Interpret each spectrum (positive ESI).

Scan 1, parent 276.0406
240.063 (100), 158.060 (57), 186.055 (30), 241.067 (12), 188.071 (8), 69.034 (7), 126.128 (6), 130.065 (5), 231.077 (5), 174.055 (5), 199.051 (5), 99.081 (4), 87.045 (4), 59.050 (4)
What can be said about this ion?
Best ion formula, uncertain: C10H11N3NaO3S+. This ion alone may not settle the call. Much of the strong signal is not assigned to this ion. Retention 1.9 min.

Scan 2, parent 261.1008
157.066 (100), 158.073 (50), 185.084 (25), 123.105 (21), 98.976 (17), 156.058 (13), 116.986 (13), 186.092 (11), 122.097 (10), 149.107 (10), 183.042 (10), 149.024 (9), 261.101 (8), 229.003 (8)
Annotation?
By mass alone: 122.097 C8H12N+. Candidate ion formulas, none certain: C10H18N2O4P+, score 0.08. Retention 1.9 min.

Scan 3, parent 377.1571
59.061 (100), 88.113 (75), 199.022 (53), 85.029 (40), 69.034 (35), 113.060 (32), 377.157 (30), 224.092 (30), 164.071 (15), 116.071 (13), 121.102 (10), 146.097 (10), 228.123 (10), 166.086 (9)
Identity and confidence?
Best ion formula, uncertain: C18H26NaO7+. This ion alone may not settle the call. Much of the strong signal is not assigned to this ion. Retention 1.9 min.

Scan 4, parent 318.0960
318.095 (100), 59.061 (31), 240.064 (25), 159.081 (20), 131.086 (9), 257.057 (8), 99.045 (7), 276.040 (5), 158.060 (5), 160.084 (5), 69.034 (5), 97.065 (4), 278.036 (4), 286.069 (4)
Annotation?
Likely formula C14H17NO6 ([M+Na]+, ion C14H17NNaO6+). This ion alone may not settle the call. Estimated probability 0.87. Retention 1.8 min.
Fragment ions: 69.034 C4H5O+; 97.065 C6H9O+; 99.045 C5H7O2+; 131.086 C10H11+; 158.060 C10H8NO+; 159.081 C11H11O+; 240.064 C12H11NNaO3+ loss of C2H6O3; 286.069 C13H13NNaO5+ loss of CH4O; 318.095 C14H17NNaO6+ (precursor)

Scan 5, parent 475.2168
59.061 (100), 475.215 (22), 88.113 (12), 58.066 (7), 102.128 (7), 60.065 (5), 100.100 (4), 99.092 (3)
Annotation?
By mass alone: 102.128 C6H16N+, 88.113 C5H14N+, 59.061 C2H7N2+, 58.066 C3H8N+. Retention 1.9 min.

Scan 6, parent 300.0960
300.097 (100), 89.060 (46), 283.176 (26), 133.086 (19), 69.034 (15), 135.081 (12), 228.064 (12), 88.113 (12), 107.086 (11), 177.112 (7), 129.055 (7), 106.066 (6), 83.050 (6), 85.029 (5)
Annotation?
Best ion formula, uncertain: C13H15N3NaO4+. Estimated probability 0.57. Retention 1.6 min.
Fragment ions: 69.034 C4H5O+; 83.050 C5H7O+; 85.029 C4H5O2+; 89.060 C4H9O2+; 106.066 C7H8N+; 107.086 C8H11+; 129.055 C6H9O3+; 135.081 C9H11O+; 228.064 C11H11NNaO3+ loss of C2H4N2O; 300.097 C13H15N3NaO4+ (precursor)

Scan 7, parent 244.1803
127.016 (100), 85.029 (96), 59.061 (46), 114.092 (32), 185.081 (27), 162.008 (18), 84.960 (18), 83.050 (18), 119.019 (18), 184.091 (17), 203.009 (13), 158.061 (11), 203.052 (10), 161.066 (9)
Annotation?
By mass alone: 59.061 C2H7N2+. Retention 1.7 min.

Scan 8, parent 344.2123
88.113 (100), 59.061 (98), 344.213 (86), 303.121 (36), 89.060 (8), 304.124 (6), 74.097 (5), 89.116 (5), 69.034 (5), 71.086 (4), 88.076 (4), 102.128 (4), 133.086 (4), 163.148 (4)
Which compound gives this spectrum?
By mass alone: 89.060 C4H9O2+, 88.113 C5H14N+, 74.097 C4H12N+, 59.061 C2H7N2+. Retention 1.9 min.

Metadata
Organism: Homo sapiens
Mass spectrometer: Q-Exactive
Preparation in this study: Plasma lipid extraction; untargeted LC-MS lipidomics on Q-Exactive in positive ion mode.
Method: positive mode LC-MS, Q-Exactive
Material: plasma
Clinical group: early-stage lung cancer
Project: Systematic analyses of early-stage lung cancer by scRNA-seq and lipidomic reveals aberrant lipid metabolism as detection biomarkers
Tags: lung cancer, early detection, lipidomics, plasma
